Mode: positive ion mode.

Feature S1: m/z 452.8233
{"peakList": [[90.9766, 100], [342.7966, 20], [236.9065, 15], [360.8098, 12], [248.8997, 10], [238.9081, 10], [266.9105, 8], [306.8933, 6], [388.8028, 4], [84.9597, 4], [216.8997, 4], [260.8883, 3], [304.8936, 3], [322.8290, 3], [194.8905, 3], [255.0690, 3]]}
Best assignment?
Likely inorganic or metal-containing ion. tR 826 s.

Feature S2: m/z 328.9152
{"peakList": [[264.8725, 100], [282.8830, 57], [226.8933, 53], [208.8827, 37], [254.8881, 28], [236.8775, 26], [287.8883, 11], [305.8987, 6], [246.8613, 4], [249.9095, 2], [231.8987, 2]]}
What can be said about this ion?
Likely inorganic or metal-containing ion. tR 827 s.

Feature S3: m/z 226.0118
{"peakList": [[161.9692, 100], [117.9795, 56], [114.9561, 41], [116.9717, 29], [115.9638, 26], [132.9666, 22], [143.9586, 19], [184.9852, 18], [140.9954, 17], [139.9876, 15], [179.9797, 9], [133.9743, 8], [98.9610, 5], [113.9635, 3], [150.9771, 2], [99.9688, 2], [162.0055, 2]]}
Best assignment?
Likely inorganic or metal-containing ion. tR 826 s.

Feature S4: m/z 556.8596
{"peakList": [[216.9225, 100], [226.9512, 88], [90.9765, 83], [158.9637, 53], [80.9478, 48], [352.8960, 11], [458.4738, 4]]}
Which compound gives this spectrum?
Likely inorganic or metal-containing ion. tR 825 s.

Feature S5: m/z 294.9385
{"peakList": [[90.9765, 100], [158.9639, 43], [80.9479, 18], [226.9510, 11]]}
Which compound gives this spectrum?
Likely inorganic or metal-containing ion. tR 825 s.

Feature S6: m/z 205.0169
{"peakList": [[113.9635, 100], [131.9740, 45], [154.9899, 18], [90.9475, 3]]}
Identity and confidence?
Likely inorganic or metal-containing ion. tR 825 s.

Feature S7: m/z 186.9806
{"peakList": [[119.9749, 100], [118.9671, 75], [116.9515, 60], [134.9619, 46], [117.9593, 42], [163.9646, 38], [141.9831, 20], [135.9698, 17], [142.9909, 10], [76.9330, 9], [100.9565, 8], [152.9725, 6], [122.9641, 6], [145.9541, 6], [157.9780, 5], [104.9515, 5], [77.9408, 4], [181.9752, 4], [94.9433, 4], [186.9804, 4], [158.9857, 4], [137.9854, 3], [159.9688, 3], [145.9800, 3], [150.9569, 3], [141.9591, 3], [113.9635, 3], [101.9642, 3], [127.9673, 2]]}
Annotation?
Likely inorganic or metal-containing ion. tR 825 s.

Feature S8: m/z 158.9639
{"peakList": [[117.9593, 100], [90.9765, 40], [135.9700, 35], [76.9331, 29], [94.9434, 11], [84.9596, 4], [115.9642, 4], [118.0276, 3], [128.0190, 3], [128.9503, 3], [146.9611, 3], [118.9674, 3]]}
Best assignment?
Likely inorganic or metal-containing ion. tR 826 s.

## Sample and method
Mass spectrometer: Q Exactive
Study design: A natural product standard mixture of about 300 compounds was analysed by LC-MS/MS with post-column infusion of sodium acetate, ammonium acetate or water as control. The design tests whether adduct ion abundances respond to the infused salt, validating ion identity molecular networking.
Treatment: post-column sodium acetate
Material: NIH natural product standard mixture
Project: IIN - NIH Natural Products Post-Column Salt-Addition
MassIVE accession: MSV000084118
